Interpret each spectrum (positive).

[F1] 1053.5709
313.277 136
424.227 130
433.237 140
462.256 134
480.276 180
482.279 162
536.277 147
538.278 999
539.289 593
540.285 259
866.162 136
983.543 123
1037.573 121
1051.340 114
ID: Ion formula probably C52H90N2NaO14S2+. Some main peaks are unassigned, so the spectrum may be mixed. tR 269 s.

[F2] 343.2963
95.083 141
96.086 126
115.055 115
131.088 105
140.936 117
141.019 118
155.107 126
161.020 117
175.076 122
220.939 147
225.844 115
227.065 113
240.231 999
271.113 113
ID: Ion formula probably C19H39N2O3+. Some main peaks are unassigned, so the spectrum may be mixed. tR 329 s.

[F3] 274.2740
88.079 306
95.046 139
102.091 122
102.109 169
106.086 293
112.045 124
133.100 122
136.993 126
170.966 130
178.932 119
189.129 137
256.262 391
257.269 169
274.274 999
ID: The ion is C16H36NO2+. tR 337 s.

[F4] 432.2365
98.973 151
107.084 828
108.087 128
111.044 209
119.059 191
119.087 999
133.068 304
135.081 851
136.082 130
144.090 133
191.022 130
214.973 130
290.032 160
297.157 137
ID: Ion formula probably C24H34NO6+. tR 371 s.

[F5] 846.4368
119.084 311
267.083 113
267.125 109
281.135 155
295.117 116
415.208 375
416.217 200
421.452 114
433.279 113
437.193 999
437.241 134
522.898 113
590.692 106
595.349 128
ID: Ion formula probably C48H64NO12+. This ion alone may not settle the call. tR 374 s.

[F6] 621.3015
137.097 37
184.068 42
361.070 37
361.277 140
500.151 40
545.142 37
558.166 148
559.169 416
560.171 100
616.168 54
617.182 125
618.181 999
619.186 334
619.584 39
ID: Ion formula probably C34H46NaO9+. A better scan would help confirm this. Some main peaks are unassigned, so the spectrum may be mixed. tR 383 s.

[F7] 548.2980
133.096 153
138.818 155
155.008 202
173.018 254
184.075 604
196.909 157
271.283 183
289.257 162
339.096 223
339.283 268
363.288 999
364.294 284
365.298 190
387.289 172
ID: A weak lead: LPS 20:3, C26H46NO9P, [M+H]+. tR 404 s.
Peak formulas, by exact mass: 184.075 C12H10NO+; 363.288 C23H39O3+; 387.289 C25H39O3+

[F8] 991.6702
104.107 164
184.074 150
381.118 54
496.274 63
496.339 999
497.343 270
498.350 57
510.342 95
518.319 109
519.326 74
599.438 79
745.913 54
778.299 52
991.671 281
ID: The ion is C48H101N2O14P2+. A better scan would help confirm this. tR 410 s.
Peak formulas, by exact mass: 104.107 C5H14NO+; 184.074 C5H15NO4P+; 991.671 C48H101N2O14P2+ precursor

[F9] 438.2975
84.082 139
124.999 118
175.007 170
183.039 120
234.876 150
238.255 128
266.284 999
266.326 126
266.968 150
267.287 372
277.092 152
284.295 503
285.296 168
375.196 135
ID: Ion formula probably C21H45NO6P+. tR 416 s.

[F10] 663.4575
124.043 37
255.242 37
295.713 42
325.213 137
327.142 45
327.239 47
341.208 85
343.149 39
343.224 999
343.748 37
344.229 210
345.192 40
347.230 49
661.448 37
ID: The ion is C40H64NaO6+. A better scan would help confirm this. tR 437 s.
Peak formulas, by exact mass: 325.213 C20H30NaO2+; 341.208 C20H30NaO3+; 343.224 C20H32NaO3+

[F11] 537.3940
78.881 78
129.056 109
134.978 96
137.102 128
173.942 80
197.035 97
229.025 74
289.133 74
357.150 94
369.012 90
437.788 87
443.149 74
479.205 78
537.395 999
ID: Ion formula probably C35H53O4+. A better scan would help confirm this. tR 460 s.

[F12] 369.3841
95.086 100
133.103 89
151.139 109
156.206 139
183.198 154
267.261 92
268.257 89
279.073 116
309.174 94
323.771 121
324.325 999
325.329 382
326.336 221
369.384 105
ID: Ion C23H49N2O+, likely [M+H]+ of C23H48N2O; structure open. tR 479 s.
Structure candidates for C23H48N2O [M+H]+, most likely first: Stearamidopropyl dimethylamine, CCCCCCCCCCCCCCCCCC(=O)NCCCN(C)C, p=0.46; N-[3-(dimethylamino)propyl]-16-methylheptadecanamide, CC(C)CCCCCCCCCCCCCCC(=O)NCCCN(C)C, p=0.13; N-[1-(dimethylamino)propan-2-yl]octadecanamide, CCCCCCCCCCCCCCCCCC(=O)NC(C)CN(C)C, p=0.05; other, p=0.36
Peak formulas, by exact mass: 95.086 C7H11+; 324.325 C21H42NO+ loss of C2H7N; 369.384 C23H49N2O+ precursor

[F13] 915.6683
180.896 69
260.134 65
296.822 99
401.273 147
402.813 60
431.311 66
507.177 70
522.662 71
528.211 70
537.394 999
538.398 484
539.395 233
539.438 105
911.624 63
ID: Ion formula probably C56H92NaO8+. tR 486 s.
Peak formulas, by exact mass: 431.311 C25H44NaO4+

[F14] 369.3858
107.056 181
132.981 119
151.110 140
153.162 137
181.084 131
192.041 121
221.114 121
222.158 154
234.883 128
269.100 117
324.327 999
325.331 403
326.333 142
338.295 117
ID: The ion is C23H49N2O+. A better scan would help confirm this. tR 505 s.

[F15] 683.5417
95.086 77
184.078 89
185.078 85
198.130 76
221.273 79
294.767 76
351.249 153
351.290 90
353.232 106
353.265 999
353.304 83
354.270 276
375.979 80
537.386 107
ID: The ion is C38H76NaO8+. A better scan would help confirm this. tR 510 s.
Peak formulas, by exact mass: 95.086 C7H11+; 185.078 C7H14NaO4+; 351.249 C19H36NaO4+; 351.290 C22H39O3+; 353.265 C19H38NaO4+

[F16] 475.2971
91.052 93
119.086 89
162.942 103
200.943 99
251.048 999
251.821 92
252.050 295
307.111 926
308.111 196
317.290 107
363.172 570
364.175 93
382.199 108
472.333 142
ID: Ion C28H44O4P+, likely [M+H]+ of C28H43O4P; structure open. Likely class: Organic phosphoric acids and derivatives. tR 520 s.
Structure candidates for C28H43O4P [M+H]+, most likely first: CC(C)(C)CC(C)(C)c1ccc(OP(=O)(O)Oc2ccc(C(C)(C)CC(C)(C)C)cc2)cc1, p=0.34; bis(4-tert-butylphenyl) 2-ethylhexyl phosphate, CCCCC(CC)COP(=O)(Oc1ccc(C(C)(C)C)cc1)Oc1ccc(C(C)(C)C)cc1, p=0.09; bis(4-octylphenyl) hydrogen phosphate, CCCCCCCCc1ccc(OP(=O)(O)Oc2ccc(CCCCCCCC)cc2)cc1, p=0.08; bis(2,4-ditert-butylphenyl) hydrogen phosphate, CC(C)(C)c1ccc(OP(=O)(O)Oc2ccc(C(C)(C)C)cc2C(C)(C)C)c(C(C)(C)C)c1, p=0.07; other, p=0.42
Peak formulas, by exact mass: 119.086 C9H11+; 307.111 C16H20O4P+; 363.172 C20H28O4P+

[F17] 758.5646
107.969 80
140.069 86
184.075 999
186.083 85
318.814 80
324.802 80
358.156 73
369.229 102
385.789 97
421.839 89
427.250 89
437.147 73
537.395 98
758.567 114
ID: Ion formula probably C42H81NO8P+. tR 530 s.
Peak formulas, by exact mass: 184.075 C12H10NO+; 358.156 C20H25NO3P+; 758.567 C42H81NO8P+ precursor

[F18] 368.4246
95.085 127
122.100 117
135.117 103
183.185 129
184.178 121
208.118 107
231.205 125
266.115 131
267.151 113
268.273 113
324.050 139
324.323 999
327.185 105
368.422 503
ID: Low-mass fragments fit 135.117 C10H15+, 95.085 C7H11+. No confident formula. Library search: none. tR 542 s.

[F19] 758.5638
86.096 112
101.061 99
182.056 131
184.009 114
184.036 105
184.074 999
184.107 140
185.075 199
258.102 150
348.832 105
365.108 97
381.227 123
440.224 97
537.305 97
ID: A weak lead: PC 34:2, C42H80NO8P, [M+H]+. A better scan would help confirm this. tR 566 s.
Peak formulas, by exact mass: 86.096 C5H12N+; 182.056 C9H10O4+•; 184.036 C8H8O5+•; 184.074 C5H15NO4P+; 258.102 C12H19O4P+•

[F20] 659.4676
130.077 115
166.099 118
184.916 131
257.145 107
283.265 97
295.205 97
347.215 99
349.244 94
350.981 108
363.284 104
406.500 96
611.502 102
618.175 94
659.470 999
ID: Ion formula probably C34H68NaO10+. This ion alone may not settle the call. tR 578 s.

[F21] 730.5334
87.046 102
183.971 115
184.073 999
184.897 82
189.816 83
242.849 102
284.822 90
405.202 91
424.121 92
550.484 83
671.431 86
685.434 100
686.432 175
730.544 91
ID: Ion C40H77NO8P+, likely [M+H]+ of C40H76NO8P; structure open. tR 589 s.
Peak formulas, by exact mass: 184.073 C5H15NO4P+; 405.202 C19H34O7P+; 550.484 C34H64NO4+; 730.544 C40H77NO8P+ precursor

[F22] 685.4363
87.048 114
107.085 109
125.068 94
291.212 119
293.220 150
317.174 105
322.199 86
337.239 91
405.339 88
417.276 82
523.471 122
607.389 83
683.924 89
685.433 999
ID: The ion is C42H63NaO4P+. This ion alone may not settle the call. tR 594 s.

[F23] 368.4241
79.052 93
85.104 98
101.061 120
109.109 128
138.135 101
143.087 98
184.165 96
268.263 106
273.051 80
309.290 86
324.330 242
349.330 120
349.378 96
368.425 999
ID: Ion formula probably C25H54N+. tR 604 s.

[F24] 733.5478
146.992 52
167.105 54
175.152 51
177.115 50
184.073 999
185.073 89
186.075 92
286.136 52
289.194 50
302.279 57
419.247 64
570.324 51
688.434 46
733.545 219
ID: Ion C39H78N2O8P+, likely [M+NH4]+ of C39H74NO8P; structure open. Likely class: Glycerophospholipids. tR 604 s.
Peak formulas, by exact mass: 184.073 C5H15NO4P+; 733.545 C39H78N2O8P+ precursor

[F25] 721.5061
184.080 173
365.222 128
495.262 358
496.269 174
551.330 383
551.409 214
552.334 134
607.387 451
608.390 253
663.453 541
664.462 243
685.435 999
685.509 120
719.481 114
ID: Ion formula probably C44H70N2O4P+. This ion alone may not settle the call. tR 605 s.

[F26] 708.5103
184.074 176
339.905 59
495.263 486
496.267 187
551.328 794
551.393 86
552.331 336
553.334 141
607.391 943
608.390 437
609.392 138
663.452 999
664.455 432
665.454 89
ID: Ion formula probably C49H67NNaO+. A better scan would help confirm this. tR 606 s.
Peak formulas, by exact mass: 184.074 C10H11NNaO+; 495.263 C35H36NaO+; 551.328 C39H44NaO+; 607.391 C43H52NaO+; 608.390 C42H51NNaO+; 663.452 C47H60NaO+ loss of C2H7N

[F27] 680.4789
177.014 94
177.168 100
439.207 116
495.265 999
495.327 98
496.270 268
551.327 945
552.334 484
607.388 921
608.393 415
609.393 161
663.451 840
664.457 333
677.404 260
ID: Likely Tris(2,4-di-tert-butylphenyl)phosphate, CC(C)(C)c1ccc(OP(=O)(Oc2ccc(C(C)(C)C)cc2C(C)(C)C)Oc2ccc(C(C)(C)C)cc2C(C)(C)C)c(C(C)(C)C)c1 (C42H63O4P, [M+NH4]+). Likely class: Organic phosphoric acids and derivatives. tR 606 s.
Structure candidates for C42H63O4P [M+NH4]+, most likely first: Tris(2,4-di-tert-butylphenyl)phosphate, CC(C)(C)c1ccc(OP(=O)(Oc2ccc(C(C)(C)C)cc2C(C)(C)C)Oc2ccc(C(C)(C)C)cc2C(C)(C)C)c(C(C)(C)C)c1, p=0.79; other, p=0.21
Peak formulas, by exact mass: 495.265 C30H40O4P+; 551.327 C34H48O4P+; 552.334 C34H49O4P+•; 607.388 C38H56O4P+ loss of C4H11N; 663.451 C42H64O4P+ loss of NH3; 664.457 C42H65O4P+•

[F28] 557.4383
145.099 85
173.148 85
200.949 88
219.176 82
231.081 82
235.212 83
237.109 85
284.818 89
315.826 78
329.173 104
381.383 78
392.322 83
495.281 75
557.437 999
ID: Ion formula probably C30H62NaO7+. This ion alone may not settle the call. tR 611 s.

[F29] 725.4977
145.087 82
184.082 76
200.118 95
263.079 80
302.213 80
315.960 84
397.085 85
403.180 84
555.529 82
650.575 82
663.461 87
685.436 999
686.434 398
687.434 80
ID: Low-mass fragments fit 145.087 C7H13O3+. No confident formula. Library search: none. tR 622 s.

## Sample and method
Organism or sample type: Mus musculus
Acquired on: maXis
This injection: genotype: germ free; sex: female; method: extraction ethanol-water (9:1); C18 positive ESI; health: healthy; extract: ethanol-water (9:1)
Study: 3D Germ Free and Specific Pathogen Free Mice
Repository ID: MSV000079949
